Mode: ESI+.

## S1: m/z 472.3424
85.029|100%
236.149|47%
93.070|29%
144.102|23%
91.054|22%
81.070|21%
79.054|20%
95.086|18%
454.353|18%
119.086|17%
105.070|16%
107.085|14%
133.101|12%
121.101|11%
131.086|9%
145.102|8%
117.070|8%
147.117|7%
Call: By mass alone: 147.117 C11H15+, 145.102 C11H13+, 144.102 C7H14NO2+, 133.101 C10H13+, 131.086 C10H11+, 121.101 C9H13+, 119.086 C9H11+, 117.070 C9H9+, 107.085 C8H11+, 105.070 C8H9+, 95.086 C7H11+, 93.070 C7H9+, 91.054 C7H7+, 85.029 C4H5O2+, 81.070 C6H9+, 79.054 C6H7+. Possible markers: 91.054 (benzyl or tropylium). Formula: undetermined. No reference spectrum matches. RT = 10.2 min

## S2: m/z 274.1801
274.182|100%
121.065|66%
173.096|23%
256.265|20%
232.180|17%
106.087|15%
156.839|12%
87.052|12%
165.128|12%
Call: Likely formula C17H23NO2 ([M+H]+, ion C17H24NO2+). RT = 9.6 min.
Fragment ions: 274.182: C17H24NO2+ precursor; 173.096: C12H13O+ loss of C5H11NO; 165.128: C11H17O+ loss of C6H7NO; 121.065: C8H9O+ loss of C9H15NO; 106.087: C4H12NO2+ loss of C13H12

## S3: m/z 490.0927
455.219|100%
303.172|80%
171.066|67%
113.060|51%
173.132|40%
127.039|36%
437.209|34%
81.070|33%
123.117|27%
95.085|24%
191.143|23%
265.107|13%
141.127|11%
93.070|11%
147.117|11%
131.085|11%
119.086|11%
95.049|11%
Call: By mass alone: 173.132 C13H17+, 171.066 C8H11O4+, 147.117 C11H15+, 141.127 C9H17O+, 131.085 C10H11+, 127.039 C6H7O3+, 123.117 C9H15+, 119.086 C9H11+, 113.060 C6H9O2+, 95.085 C7H11+, 95.049 C6H7O+, 93.070 C7H9+, 81.070 C6H9+. Formula: undetermined. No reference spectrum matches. RT = 9.9 min

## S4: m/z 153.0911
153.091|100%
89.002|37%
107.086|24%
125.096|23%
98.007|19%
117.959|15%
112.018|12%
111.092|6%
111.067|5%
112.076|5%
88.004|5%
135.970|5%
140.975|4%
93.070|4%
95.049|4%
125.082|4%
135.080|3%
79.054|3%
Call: Ion formula C9H13O2+; adduct and structure open. RT = 10.3 min

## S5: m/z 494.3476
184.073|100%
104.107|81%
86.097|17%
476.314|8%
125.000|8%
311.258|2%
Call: By mass alone: 104.107 C5H14NO+, 86.097 C5H12N+. Possible markers: 104.107 (choline). Formula: undetermined. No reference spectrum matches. RT = 9.8 min

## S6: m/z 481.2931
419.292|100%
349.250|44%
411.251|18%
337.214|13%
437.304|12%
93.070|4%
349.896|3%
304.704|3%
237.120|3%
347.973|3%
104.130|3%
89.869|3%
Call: Precursor loses CO2 to 437.304, C5H8O4 to 349.250. Formula candidates: C23H46O8P+ (66% of fragment height). The first would be C23H45O8P as [M+H]+. If C23H46O8P+: fragment formulas: 419.292 C22H44O5P+, 411.251 C19H40O7P+, 349.250 C18H38O4P+, 337.214 C16H34O5P+. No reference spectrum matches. RT = 9.4 min

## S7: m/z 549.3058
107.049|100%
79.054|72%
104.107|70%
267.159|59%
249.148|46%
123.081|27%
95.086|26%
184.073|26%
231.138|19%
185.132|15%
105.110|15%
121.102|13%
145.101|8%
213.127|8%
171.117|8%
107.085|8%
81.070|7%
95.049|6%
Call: Likely formula C30H44O9 ([M+H]+, ion C30H45O9+). RT = 9.9 min.
Fragment ions: 267.159: C15H23O4+; 249.148: C15H21O3+; 231.138: C15H19O2+; 213.127: C15H17O+; 185.132: C14H17+; 184.073: C9H12O4+•; 171.117: C13H15+; 145.101: C11H13+; 123.081: C8H11O+; 121.102: C9H13+; 107.085: C8H11+; 107.049: C7H7O+; 95.086: C7H11+; 95.049: C6H7O+; 81.070: C6H9+; 79.054: C6H7+

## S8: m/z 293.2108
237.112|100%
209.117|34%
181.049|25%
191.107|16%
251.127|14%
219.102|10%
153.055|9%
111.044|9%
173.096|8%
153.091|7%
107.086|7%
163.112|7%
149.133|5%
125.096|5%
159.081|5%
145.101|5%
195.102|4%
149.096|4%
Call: Ion formula C18H29O3+; adduct and structure open. RT = 10.4 min

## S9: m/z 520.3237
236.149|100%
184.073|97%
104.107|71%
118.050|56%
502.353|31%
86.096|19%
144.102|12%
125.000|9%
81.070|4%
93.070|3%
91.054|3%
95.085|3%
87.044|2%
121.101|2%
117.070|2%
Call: By mass alone: 144.102 C7H14NO2+, 118.050 C4H8NO3+, 104.107 C5H14NO+, 86.096 C5H12N+. Possible markers: 104.107 (choline). Formula candidates: C27H47NNaO7+ (90% of fragment height). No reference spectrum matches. RT = 10.0 min

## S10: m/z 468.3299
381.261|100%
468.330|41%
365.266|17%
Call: Likely formula C24H47NO6 ([M+Na]+, ion C24H47NNaO6+). This ion alone may not settle the call. RT = 10.0 min.
Fragment ions: 468.330: C24H47NNaO6+ precursor; 381.261: C20H38NaO5+ loss of C4H9NO; 365.266: C20H38NaO4+ loss of C4H9NO2

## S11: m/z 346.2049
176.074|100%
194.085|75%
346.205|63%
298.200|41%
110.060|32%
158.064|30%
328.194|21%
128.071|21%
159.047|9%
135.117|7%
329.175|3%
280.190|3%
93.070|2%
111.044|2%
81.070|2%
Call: Tentative composition C17H32NO4S+. RT = 8.1 min.
Fragment ions: 346.205: C17H32NO4S+ precursor; 328.194: C17H30NO3S+ loss of H2O; 298.200: C16H28NO4+ loss of CH4S; 194.085: C7H16NO3S+ loss of C10H16O; 176.074: C7H14NO2S+ loss of C10H18O2; 159.047: C7H11O2S+ loss of C10H21NO2; 158.064: C7H12NOS+ loss of C10H20O3; 135.117: C10H15+; 128.071: C6H10NO2+; 110.060: C6H8NO+

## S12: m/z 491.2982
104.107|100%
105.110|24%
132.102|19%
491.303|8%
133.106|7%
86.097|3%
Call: By mass alone: 132.102 C6H14NO2+, 104.107 C5H14NO+. Possible markers: 104.107 (choline). Formula: undetermined. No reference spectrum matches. RT = 10.3 min

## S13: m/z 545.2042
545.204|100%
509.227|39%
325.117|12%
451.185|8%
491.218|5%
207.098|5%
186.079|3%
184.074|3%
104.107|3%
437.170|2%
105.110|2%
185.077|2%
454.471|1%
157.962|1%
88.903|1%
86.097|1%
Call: Precursor loses HCl to 509.227. By mass alone: 104.107 C5H14NO+. Formula: undetermined. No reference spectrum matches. RT = 9.7 min

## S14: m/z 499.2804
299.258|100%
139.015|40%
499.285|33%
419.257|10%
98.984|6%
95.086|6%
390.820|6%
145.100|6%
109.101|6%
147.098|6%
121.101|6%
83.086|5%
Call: By mass alone: 121.101 C9H13+, 109.101 C8H13+, 95.086 C7H11+, 83.086 C6H11+. Formula: undetermined. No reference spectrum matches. RT = 9.9 min

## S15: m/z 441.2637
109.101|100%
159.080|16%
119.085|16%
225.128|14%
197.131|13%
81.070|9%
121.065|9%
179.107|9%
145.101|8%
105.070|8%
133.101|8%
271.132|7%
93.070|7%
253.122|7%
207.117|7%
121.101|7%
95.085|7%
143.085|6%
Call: Tentative composition C27H37O5+. RT = 9.6 min.
Fragment ions: 271.132: C17H19O3+ loss of C10H18O2; 253.122: C17H17O2+ loss of C10H20O3; 225.128: C16H17O+; 207.117: C16H15+; 179.107: C11H15O2+; 159.080: C11H11O+; 145.101: C11H13+; 143.085: C11H11+; 133.101: C10H13+; 121.101: C9H13+; 121.065: C8H9O+; 119.085: C9H11+; 109.101: C8H13+; 105.070: C8H9+; 95.085: C7H11+; 93.070: C7H9+; 81.070: C6H9+
Structure candidates for C27H36O5 [M+H]+, most likely first: COC(=O)C1(C)CCCC2(C)C1CCC13C=C(C(C)C)C(CC21)C1C(=O)C2OC2C(=O)C13 (0.10); COC1(C)C=C(C)C(C(C)=CC=CC=CC=CC2(C)C3OC(=O)C2(C)C(=O)C3C)OC1C (0.03); not listed (0.87)

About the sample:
Source given for the study: environmental samples
Mass spectrometer: Q Exactive
Preparation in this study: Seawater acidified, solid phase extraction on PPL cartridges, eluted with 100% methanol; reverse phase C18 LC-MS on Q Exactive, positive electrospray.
Run details: material: dissolved organic matter from seawater (PPL extract); method: C18 reverse phase, Q Exactive, positive ESI; extract: solid phase extraction (PPL), methanol
Study: Lab ETNP 2017 and 2018
